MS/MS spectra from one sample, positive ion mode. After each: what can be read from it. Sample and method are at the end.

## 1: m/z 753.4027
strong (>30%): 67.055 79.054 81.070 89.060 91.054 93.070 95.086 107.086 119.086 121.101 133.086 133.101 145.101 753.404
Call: Low-mass fragments fit 145.101 C11H13+, 119.086 C9H11+, 107.086 C8H11+, 95.086 C7H11+, 93.070 C7H9+, 91.054 C7H7+, 89.060 C4H9O2+, 81.070 C6H9+, 79.054 C6H7+, 67.055 C5H7+. Commonly read as 91.054 (benzyl or tropylium), 89.060 (polyethylene glycol unit), though other structures fit. Ranked ion formulas (unconfirmed): C37H62NaO14+ (score 0.23, explains 100%). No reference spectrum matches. Retention time: 424 s.

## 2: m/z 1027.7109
strong (>30%): 81.070 [C6H9+] 87.044 [C4H7O2+] 89.060 [C4H9O2+] 93.070 [C7H9+] 131.085 [C10H11+] 133.086
medium (5-30%): 59.050 [C3H7O+] 67.055 [C5H7+] 79.054 [C6H7+] 91.054 [C7H7+] 95.086 [C7H11+] 105.070 [C8H9+] 107.085 [C8H11+] 117.070 [C9H9+]
Call: [M+Na]+ of C51H104O18; best candidate, uncertain: CC(O)COC(C)COC(C)COC(C)COC(C)COC(C)COC(C)COC(C)COC(C)COC(C)COC(C)COC(C)COC(C)COC(C)COC(C)COC(C)COC(C)CO. This ion alone may not settle the call. Estimated probability 0.54. Retention time: 424 s.

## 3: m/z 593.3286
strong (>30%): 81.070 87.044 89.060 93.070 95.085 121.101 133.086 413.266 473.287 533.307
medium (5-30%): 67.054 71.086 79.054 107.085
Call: Neutral losses: C2H4O2 to 533.307, C6H12O6 to 413.266. Low-mass fragments fit 107.085 C8H11+, 95.085 C7H11+, 93.070 C7H9+, 89.060 C4H9O2+, 87.044 C4H7O2+, 81.070 C6H9+, 79.054 C6H7+, 71.086 C5H11+, 67.054 C5H7+. Commonly read as 89.060 (polyethylene glycol unit), though other structures fit. No confident formula. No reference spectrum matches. Retention time: 424 s.

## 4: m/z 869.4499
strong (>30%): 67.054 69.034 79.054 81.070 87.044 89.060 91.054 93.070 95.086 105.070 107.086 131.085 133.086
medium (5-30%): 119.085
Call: Low-mass fragments fit 131.085 C10H11+, 119.085 C9H11+, 107.086 C8H11+, 105.070 C8H9+, 95.086 C7H11+, 93.070 C7H9+, 91.054 C7H7+, 89.060 C4H9O2+, 87.044 C4H7O2+, 81.070 C6H9+, 79.054 C6H7+, 69.034 C4H5O+, 67.054 C5H7+. Commonly read as 91.054 (benzyl or tropylium), 89.060 (polyethylene glycol unit), though other structures fit. No confident formula. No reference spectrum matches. Retention time: 425 s.

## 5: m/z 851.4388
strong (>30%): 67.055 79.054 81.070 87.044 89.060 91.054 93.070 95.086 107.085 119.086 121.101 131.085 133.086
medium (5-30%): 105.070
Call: Low-mass fragments fit 131.085 C10H11+, 119.086 C9H11+, 107.085 C8H11+, 105.070 C8H9+, 95.086 C7H11+, 93.070 C7H9+, 91.054 C7H7+, 89.060 C4H9O2+, 87.044 C4H7O2+, 81.070 C6H9+, 79.054 C6H7+, 67.055 C5H7+. Commonly read as 91.054 (benzyl or tropylium), 89.060 (polyethylene glycol unit), though other structures fit. No confident formula. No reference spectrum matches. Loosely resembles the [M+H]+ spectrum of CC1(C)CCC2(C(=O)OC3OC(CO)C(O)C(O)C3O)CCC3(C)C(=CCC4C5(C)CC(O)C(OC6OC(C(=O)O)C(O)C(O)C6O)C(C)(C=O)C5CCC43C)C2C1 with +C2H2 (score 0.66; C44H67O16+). Retention time: 425 s.

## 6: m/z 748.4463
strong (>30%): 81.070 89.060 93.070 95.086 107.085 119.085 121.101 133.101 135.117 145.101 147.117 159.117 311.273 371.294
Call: Ranked ion formulas (unconfirmed): C37H66NO14+ (score 0.55, explains 100%). Top candidate: [M+NH4]+ of C37H62O14. If C37H66NO14+: peaks explained: 371.294 C25H39O2+, 311.273 C23H35+, 159.117 C12H15+, 147.117 C11H15+, 145.101 C11H13+, 135.117 C10H15+, 119.085 C9H11+, 107.085 C8H11+, 95.086 C7H11+, 93.070 C7H9+, 89.060 C4H9O2+, 81.070 C6H9+. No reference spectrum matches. Retention time: 425 s.

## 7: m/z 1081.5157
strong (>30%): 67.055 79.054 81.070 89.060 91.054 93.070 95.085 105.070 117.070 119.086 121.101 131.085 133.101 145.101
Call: Low-mass fragments fit 145.101 C11H13+, 131.085 C10H11+, 119.086 C9H11+, 117.070 C9H9+, 105.070 C8H9+, 95.085 C7H11+, 93.070 C7H9+, 91.054 C7H7+, 89.060 C4H9O2+, 81.070 C6H9+, 79.054 C6H7+, 67.055 C5H7+. Commonly read as 91.054 (benzyl or tropylium), 89.060 (polyethylene glycol unit), though other structures fit. No confident formula. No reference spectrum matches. Retention time: 426 s.

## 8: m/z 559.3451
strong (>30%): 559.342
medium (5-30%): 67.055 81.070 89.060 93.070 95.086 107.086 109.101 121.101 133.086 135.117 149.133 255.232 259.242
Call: Low-mass fragments fit 149.133 C11H17+, 135.117 C10H15+, 109.101 C8H13+, 107.086 C8H11+, 95.086 C7H11+, 93.070 C7H9+, 89.060 C4H9O2+, 81.070 C6H9+, 67.055 C5H7+. Commonly read as 89.060 (polyethylene glycol unit), though other structures fit. Ranked ion formulas (unconfirmed): C29H51O10+ (score 0.24, explains 100%). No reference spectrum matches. Retention time: 426 s.

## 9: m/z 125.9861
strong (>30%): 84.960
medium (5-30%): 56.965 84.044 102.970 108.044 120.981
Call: Reads as calcium adduct ion (CaC3H4NO2+). Estimated probability 0.65. Retention time: 426 s.

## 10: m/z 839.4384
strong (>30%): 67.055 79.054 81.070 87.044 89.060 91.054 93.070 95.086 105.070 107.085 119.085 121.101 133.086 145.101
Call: Low-mass fragments fit 145.101 C11H13+, 119.085 C9H11+, 107.085 C8H11+, 105.070 C8H9+, 95.086 C7H11+, 93.070 C7H9+, 91.054 C7H7+, 89.060 C4H9O2+, 87.044 C4H7O2+, 81.070 C6H9+, 79.054 C6H7+, 67.055 C5H7+. Commonly read as 91.054 (benzyl or tropylium), 89.060 (polyethylene glycol unit), though other structures fit. No confident formula. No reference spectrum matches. Retention time: 426 s.

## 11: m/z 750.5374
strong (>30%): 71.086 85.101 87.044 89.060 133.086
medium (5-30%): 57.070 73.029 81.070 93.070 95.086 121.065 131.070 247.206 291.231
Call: Low-mass fragments fit 131.070 C6H11O3+, 121.065 C8H9O+, 95.086 C7H11+, 93.070 C7H9+, 89.060 C4H9O2+, 87.044 C4H7O2+, 85.101 C6H13+, 81.070 C6H9+, 73.029 C3H5O2+, 71.086 C5H11+, 57.070 C4H9+. Commonly read as 89.060 (polyethylene glycol unit), though other structures fit. Ranked ion formulas (unconfirmed): C39H76NO12+ (score 0.26, explains 100%). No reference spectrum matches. Retention time: 427 s.

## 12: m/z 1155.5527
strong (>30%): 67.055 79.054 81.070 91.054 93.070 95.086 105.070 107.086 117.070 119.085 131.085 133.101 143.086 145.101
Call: Low-mass fragments fit 145.101 C11H13+, 143.086 C11H11+, 131.085 C10H11+, 119.085 C9H11+, 117.070 C9H9+, 107.086 C8H11+, 105.070 C8H9+, 95.086 C7H11+, 93.070 C7H9+, 91.054 C7H7+, 81.070 C6H9+, 79.054 C6H7+, 67.055 C5H7+. Commonly read as 91.054 (benzyl or tropylium), though other structures fit. No confident formula. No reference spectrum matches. Retention time: 427 s.

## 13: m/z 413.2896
strong (>30%): 67.055 [C5H7+] 81.070 [C6H9+] 93.070 [C7H9+] 95.085 [C7H11+] 107.086 [C8H11+] 109.101 [C8H13+] 121.101 123.117 [C9H15+] 135.117 [C10H15+] 149.133 [C11H17+] 163.148 [C12H19+] 233.226 [C17H29+]
medium (5-30%): 69.070 [C5H9+] 177.164 [C13H21+]
Call: Ion formula probably C23H41O6+. Estimated probability 0.64. Retention time: 427 s.
Candidates for C23H40O6 [M+H]+, with the chance of each: 22% 2,4-diacetyloxyheptadec-16-enyl acetate, C=CCCCCCCCCCCCC(CC(COC(C)=O)OC(C)=O)OC(C)=O; 78% not listed

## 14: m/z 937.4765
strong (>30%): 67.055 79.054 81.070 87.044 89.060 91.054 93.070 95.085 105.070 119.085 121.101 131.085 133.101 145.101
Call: Low-mass fragments fit 145.101 C11H13+, 131.085 C10H11+, 119.085 C9H11+, 105.070 C8H9+, 95.085 C7H11+, 93.070 C7H9+, 91.054 C7H7+, 89.060 C4H9O2+, 87.044 C4H7O2+, 81.070 C6H9+, 79.054 C6H7+, 67.055 C5H7+. Commonly read as 91.054 (benzyl or tropylium), 89.060 (polyethylene glycol unit), though other structures fit. No confident formula. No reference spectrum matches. Retention time: 428 s.

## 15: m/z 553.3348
strong (>30%): 89.060 [C4H9O2+] 227.201 [C14H27O2+] 493.316 [C28H45O7+] 553.336 [C28H50NaO9+ precursor]
medium (5-30%): 71.086 [C5H11+] 81.070 [C6H9+] 87.044 [C4H7O2+] 95.085 [C7H11+] 109.101 [C8H13+] 121.101 133.086 135.117 [C10H15+] 373.272 [C22H38NaO3+] 433.295 [C26H41O5+]
Call: C28H50NaO9+; most likely C28H50O9 as [M+Na]+. No structure assigned. Estimated probability 0.77. Retention time: 428 s.

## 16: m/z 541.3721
strong (>30%): 227.201 [C14H27O2+] 541.372 [C28H54NaO8+ precursor]
medium (5-30%): 57.070 [C4H9+] 59.050 [C3H7O+] 71.086 [C5H11+] 81.070 [C6H9+] 87.044 [C4H7O2+] 89.060 95.086 [C7H11+] 133.086 228.204
weak (<5%): 85.101 [C6H13+] 103.075 [C5H11O2+] 177.112
Call: Ion formula probably C28H54NaO8+. The call may need more than this one scan. Estimated probability 0.57. Retention time: 428 s.
Candidates for C28H54O8 [M+Na]+, with the chance of each: 39% CCCCCCCCCCCCCCCCCC(=O)OCCOCCOCCOCCOCC(=O)O; 61% not listed

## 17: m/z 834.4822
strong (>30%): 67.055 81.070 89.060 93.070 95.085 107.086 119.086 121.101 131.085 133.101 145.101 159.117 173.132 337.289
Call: Low-mass fragments fit 173.132 C13H17+, 159.117 C12H15+, 145.101 C11H13+, 131.085 C10H11+, 119.086 C9H11+, 107.086 C8H11+, 95.085 C7H11+, 93.070 C7H9+, 89.060 C4H9O2+, 81.070 C6H9+, 67.055 C5H7+. Commonly read as 89.060 (polyethylene glycol unit), though other structures fit. No confident formula. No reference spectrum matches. Retention time: 428 s.

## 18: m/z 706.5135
strong (>30%): 71.086 [C5H11+] 85.101 [C6H13+] 87.044 [C4H7O2+] 89.060 133.086
medium (5-30%): 57.070 [C4H9+] 73.029 [C3H5O2+] 73.065 [C4H9O+] 121.065 [C8H9O+] 131.070 [C6H11O3+] 147.080 [C10H11O+] 177.112 247.205 [C17H27O+] 291.231 [C19H31O2+]
Call: Tentatively CCCCCCCCCc1ccc(OCCOCCOCCOCCOCCOCCOCCOCCOCCOCCOCC)cc1 or a related isomer (C37H68O11, [M+NH4]+). Estimated probability 0.52. Retention time: 429 s.
Candidates for C37H68O11 [M+NH4]+, with the chance of each: 23% CCCCCCCCCc1ccc(OCCOCCOCCOCCOCCOCCOCCOCCOCCOCCOCC)cc1; 4% CCCCCCCCCCCc1ccc(OCCOCCOCCOCCOCCOCCOCCOCCOCCOCCO)cc1 (in silico); 73% not listed

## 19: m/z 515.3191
strong (>30%): 515.318 [C25H48NaO9+ precursor]
medium (5-30%): 89.060 [C4H9O2+] 133.086 255.232 [C16H31O2+]
weak (<5%): 57.070 [C4H9+] 59.050 [C3H7O+] 67.054 [C5H7+] 71.086 [C5H11+] 81.070 [C6H9+] 85.101 [C6H13+] 87.044 [C4H7O2+] 93.070 [C7H9+] 95.086 [C7H11+] 121.065 [C8H9O+]
Call: Ion formula probably C25H48NaO9+. This ion alone may not settle the call. Estimated probability 0.54. Retention time: 430 s.

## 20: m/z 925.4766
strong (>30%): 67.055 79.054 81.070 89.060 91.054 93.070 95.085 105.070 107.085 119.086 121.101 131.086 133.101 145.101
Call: Low-mass fragments fit 145.101 C11H13+, 131.086 C10H11+, 119.086 C9H11+, 107.085 C8H11+, 105.070 C8H9+, 95.085 C7H11+, 93.070 C7H9+, 91.054 C7H7+, 89.060 C4H9O2+, 81.070 C6H9+, 79.054 C6H7+, 67.055 C5H7+. Commonly read as 91.054 (benzyl or tropylium), 89.060 (polyethylene glycol unit), though other structures fit. No confident formula. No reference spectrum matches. Retention time: 430 s.

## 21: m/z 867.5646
strong (>30%): 87.044 [C4H7O2+] 89.060 [C4H9O2+] 133.086 867.567 [C42H84NaO16+ precursor]
medium (5-30%): 67.055 [C5H7+] 71.086 [C5H11+] 79.054 [C6H7+] 81.070 [C6H9+] 85.101 [C6H13+] 91.054 [C7H7+] 93.070 [C7H9+] 105.070 [C8H9+] 107.085 [C8H11+] 133.101
Call: Tentatively CCCCCCCCCCCCCC(=O)OCCOCCOCCOCCOCCOCCOCCOCCOCCOCCOCCOCCOCCOCCO or a related isomer (C42H84O16, [M+Na]+). This ion alone may not settle the call. Estimated probability 0.56. Retention time: 430 s.

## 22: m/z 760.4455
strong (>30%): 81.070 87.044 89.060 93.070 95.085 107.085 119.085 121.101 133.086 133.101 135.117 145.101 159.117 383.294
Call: Low-mass fragments fit 159.117 C12H15+, 145.101 C11H13+, 135.117 C10H15+, 119.085 C9H11+, 107.085 C8H11+, 95.085 C7H11+, 93.070 C7H9+, 89.060 C4H9O2+, 87.044 C4H7O2+, 81.070 C6H9+. Commonly read as 89.060 (polyethylene glycol unit), though other structures fit. No confident formula. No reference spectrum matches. Retention time: 431 s.

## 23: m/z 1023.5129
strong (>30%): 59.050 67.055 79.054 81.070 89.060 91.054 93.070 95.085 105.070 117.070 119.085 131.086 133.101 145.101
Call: Low-mass fragments fit 145.101 C11H13+, 131.086 C10H11+, 119.085 C9H11+, 117.070 C9H9+, 105.070 C8H9+, 95.085 C7H11+, 93.070 C7H9+, 91.054 C7H7+, 89.060 C4H9O2+, 81.070 C6H9+, 79.054 C6H7+, 67.055 C5H7+, 59.050 C3H7O+. Commonly read as 91.054 (benzyl or tropylium), 89.060 (polyethylene glycol unit), though other structures fit. No confident formula. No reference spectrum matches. Retention time: 431 s.

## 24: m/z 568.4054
strong (>30%): 87.044 [C4H7O2+] 227.201 [C14H27O2+]
medium (5-30%): 89.060 [C4H9O2+] 133.086 228.204
weak (<5%): 57.070 [C4H9+] 71.086 [C5H11+]
Call: Tentatively CCCCCCCCCCCC(=O)OCCOCCOCCOCCOCCOCCOCCC(=O)OC or a related isomer (C28H54O10, [M+NH4]+). Class: Fatty Acyls. Estimated probability 0.51. Retention time: 431 s.
Candidates for C28H54O10 [M+NH4]+, with the chance of each: 41% CCCCCCCCCCCC(=O)OCCOCCOCCOCCOCCOCCOCCC(=O)OC; 26% CCCCCCCCCCCC(=O)OCCOCCOCCOCCOCCOCCOCCOC(C)=O; 33% not listed

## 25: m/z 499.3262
strong (>30%): 67.055 [C5H7+] 81.070 [C6H9+] 93.070 [C7H9+] 95.085 [C7H11+] 107.085 [C8H11+] 109.101 [C8H13+] 119.086 [C9H11+] 121.101 133.101 135.117 [C10H15+] 149.132 [C11H17+] 175.148 [C13H19+] 189.164 [C14H21+] 259.242 [C19H31+]
Call: Ion formula probably C27H47O8+. Estimated probability 0.56. Retention time: 432 s.

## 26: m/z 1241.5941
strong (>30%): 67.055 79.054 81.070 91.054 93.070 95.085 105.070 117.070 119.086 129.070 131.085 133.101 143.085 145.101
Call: Low-mass fragments fit 145.101 C11H13+, 143.085 C11H11+, 131.085 C10H11+, 129.070 C10H9+, 119.086 C9H11+, 117.070 C9H9+, 105.070 C8H9+, 95.085 C7H11+, 93.070 C7H9+, 91.054 C7H7+, 81.070 C6H9+, 79.054 C6H7+, 67.055 C5H7+. Commonly read as 91.054 (benzyl or tropylium), though other structures fit. No confident formula. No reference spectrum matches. Retention time: 432 s.

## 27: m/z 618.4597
strong (>30%): 57.070 [C4H9+] 71.086 [C5H11+] 85.101 [C6H13+] 87.044 [C4H7O2+] 89.060 121.065 [C8H9O+] 133.086 247.205 [C17H27O+] 291.231 [C19H31O2+]
medium (5-30%): 73.029 [C3H5O2+] 131.070 [C6H11O3+] 147.080 [C10H11O+] 165.091 [C10H13O2+] 177.112
Call: Ion formula probably C33H64NO9+. Estimated probability 0.60. Retention time: 432 s.

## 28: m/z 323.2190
strong (>30%): 323.218 [C17H32NaO4+ precursor]
medium (5-30%): 62.060 81.070 [C6H9+] 95.085 [C7H11+] 263.198 [C15H28NaO2+]
weak (<5%): 57.070 [C4H9+] 67.055 [C5H7+] 69.070 [C5H9+] 83.010 [C2H4NaO2+] 83.086 [C6H11+] 97.101 [C7H13+] 109.101 [C8H13+] 121.101 135.117 [C10H15+]
Call: C17H32NaO4+; most likely C17H32O4 as [M+Na]+. No structure assigned. Estimated probability 0.92. Retention time: 432 s.

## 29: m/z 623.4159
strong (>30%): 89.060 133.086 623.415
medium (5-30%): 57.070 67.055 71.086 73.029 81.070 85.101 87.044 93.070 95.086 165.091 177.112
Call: Ranked ion formulas (unconfirmed): C35H59O9+ (score 0.67, explains 100%). Top candidate: [M+H]+ of C35H58O9. If C35H59O9+: peaks explained: 165.091 C10H13O2+, 95.086 C7H11+, 93.070 C7H9+, 87.044 C4H7O2+, 85.101 C6H13+, 81.070 C6H9+, 73.029 C3H5O2+, 71.086 C5H11+, 67.055 C5H7+, 57.070 C4H9+. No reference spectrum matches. Retention time: 433 s.

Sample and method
Sample origin: Homo sapiens
Instrument: Q Exactive
Study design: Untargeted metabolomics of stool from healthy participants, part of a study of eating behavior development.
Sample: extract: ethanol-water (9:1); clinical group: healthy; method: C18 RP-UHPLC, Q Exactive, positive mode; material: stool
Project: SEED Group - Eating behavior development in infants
